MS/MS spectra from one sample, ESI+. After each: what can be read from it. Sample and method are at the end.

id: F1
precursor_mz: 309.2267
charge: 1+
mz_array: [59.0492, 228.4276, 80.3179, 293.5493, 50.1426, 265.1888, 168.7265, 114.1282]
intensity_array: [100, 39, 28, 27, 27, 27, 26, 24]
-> Ion formula C15H33O6+; adduct and structure open. Some main peaks are unassigned, so the spectrum may be mixed. Eluted at 4.2 min. Collision energy 50.

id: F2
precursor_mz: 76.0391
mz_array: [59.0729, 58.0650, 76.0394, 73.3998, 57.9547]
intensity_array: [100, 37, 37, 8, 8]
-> Ion formula C2H6NO2+; adduct and structure open. This scan alone may not settle the call. Eluted at 4.2 min. Collision energy 50.

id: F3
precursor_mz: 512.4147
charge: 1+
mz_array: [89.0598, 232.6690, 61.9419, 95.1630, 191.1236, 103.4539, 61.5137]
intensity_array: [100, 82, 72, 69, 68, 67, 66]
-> Tentative composition C26H58NO8+. This scan alone may not settle the call. Some main peaks are unassigned, so the spectrum may be mixed. Eluted at 4.2 min. Collision energy 50.

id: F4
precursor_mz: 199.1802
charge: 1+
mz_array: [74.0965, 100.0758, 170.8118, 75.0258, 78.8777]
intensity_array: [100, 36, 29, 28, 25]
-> Tentative composition C11H23N2O+. Class: Organic carbonic acids and derivatives. (p = 0.85). Eluted at 4.2 min. Collision energy 50.
Chance of each structure for C11H22N2O [M+H]+: 3-cyclohexyl-1,1-diethylurea, CCN(CC)C(=O)NC1CCCCC1: 0.26; other: 0.74
Peak assignments: 100.0758 C5H10NO+ (C6H13N lost); 74.0965 C4H12N+ (C7H11NO lost)

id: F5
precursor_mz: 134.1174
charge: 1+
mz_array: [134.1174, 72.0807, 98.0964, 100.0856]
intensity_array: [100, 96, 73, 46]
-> Ion C6H16NO2+, likely [M+H]+ of C6H15NO2; structure open. (p = 0.76). Eluted at 4.2 min. Collision energy 50.
Chance of each structure for C6H15NO2 [M+H]+: Ethyl diethanolamine, CCN(CCO)CCO: 0.14; 3-amino-2-methylpentane-2,4-diol, CC(O)C(N)C(C)(C)O: 0.05; other: 0.81
Peak assignments: 134.1174 precursor; 98.0964 C6H12N+ (2 H2O lost); 72.0807 C4H10N+ (C2H6O2 lost)

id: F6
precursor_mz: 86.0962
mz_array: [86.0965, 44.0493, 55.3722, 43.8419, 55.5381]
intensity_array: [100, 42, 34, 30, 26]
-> Ion formula C5H12N+; adduct and structure open. This scan alone may not settle the call. Eluted at 4.2 min. Collision energy 50.

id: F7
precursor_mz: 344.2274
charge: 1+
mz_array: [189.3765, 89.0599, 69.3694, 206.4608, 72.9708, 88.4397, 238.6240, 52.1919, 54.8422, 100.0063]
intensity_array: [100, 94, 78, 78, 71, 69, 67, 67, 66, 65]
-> Tentative composition C14H34NO8+. Some main peaks are unassigned, so the spectrum may be mixed. Eluted at 4.2 min. Collision energy 50.

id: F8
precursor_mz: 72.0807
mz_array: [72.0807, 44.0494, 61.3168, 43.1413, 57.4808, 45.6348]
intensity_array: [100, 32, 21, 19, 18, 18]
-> Ion formula C4H10N+; adduct and structure open. This scan alone may not settle the call. Eluted at 4.2 min. Collision energy 50.

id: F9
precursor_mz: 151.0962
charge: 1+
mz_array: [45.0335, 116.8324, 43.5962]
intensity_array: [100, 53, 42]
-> Ion C6H15O4+, likely [M+H]+ of C6H14O4; structure open. This scan alone may not settle the call. (p = 0.78). Eluted at 4.2 min. Collision energy 50.
Chance of each structure for C6H14O4 [M+H]+: Triethylene glycol, OCCOCCOCCO: 0.31; 2,4-dimethoxybutane-1,3-diol, COCC(O)C(CO)OC: 0.03; other: 0.66
Peak assignments: 45.0335 C2H5O+ (C4H10O3 lost)

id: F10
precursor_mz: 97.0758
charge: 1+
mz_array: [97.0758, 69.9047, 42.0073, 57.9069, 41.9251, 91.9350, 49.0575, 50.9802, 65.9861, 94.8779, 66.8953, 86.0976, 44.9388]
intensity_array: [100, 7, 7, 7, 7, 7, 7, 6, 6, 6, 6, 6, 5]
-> Ion formula C5H9N2+; adduct and structure open. This scan alone may not settle the call. Eluted at 4.2 min. Collision energy 50.

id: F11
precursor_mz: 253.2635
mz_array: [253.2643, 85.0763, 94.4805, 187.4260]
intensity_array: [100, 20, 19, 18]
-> Tentative composition C16H33N2+. This scan alone may not settle the call. Eluted at 4.2 min. Collision energy 50.

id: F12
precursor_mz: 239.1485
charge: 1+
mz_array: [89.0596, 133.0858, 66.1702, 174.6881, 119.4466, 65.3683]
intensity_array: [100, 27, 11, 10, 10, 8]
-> Ion formula C10H23O6+; adduct and structure open. This scan alone may not settle the call. (p = 0.96). Eluted at 4.2 min. Collision energy 50.
Chance of each structure for C10H22O6 [M+H]+: pentaethylene glycol, OCCOCCOCCOCCOCCO: 0.38; other: 0.62
Peak assignments: 133.0858 C6H13O3+ (C4H10O3 lost); 89.0596 C4H9O2+ (C6H14O4 lost)

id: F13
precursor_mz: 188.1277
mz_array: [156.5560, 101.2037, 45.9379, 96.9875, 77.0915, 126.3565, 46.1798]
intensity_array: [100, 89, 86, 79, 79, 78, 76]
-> Tentative composition C9H18NO3+. This ion alone may not settle the call. Some main peaks are unassigned, so the spectrum may be mixed. Eluted at 4.2 min. Collision energy 50.

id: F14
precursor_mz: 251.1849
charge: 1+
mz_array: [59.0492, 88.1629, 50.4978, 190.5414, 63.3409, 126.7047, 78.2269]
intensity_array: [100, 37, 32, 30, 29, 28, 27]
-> Ion formula C12H27O5+; adduct and structure open. This scan alone may not settle the call. Some main peaks are unassigned, so the spectrum may be mixed. Eluted at 4.2 min. Collision energy 50.

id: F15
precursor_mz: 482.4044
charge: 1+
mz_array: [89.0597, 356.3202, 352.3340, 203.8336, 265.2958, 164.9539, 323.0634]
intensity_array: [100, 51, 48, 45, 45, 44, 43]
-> Tentative composition C25H56NO7+. This scan alone may not settle the call. Some main peaks are unassigned, so the spectrum may be mixed. Eluted at 4.2 min. Collision energy 50.

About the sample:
Acquired on: Thermo Orbitrap Exploris 240
Sample: run type: blank
Title: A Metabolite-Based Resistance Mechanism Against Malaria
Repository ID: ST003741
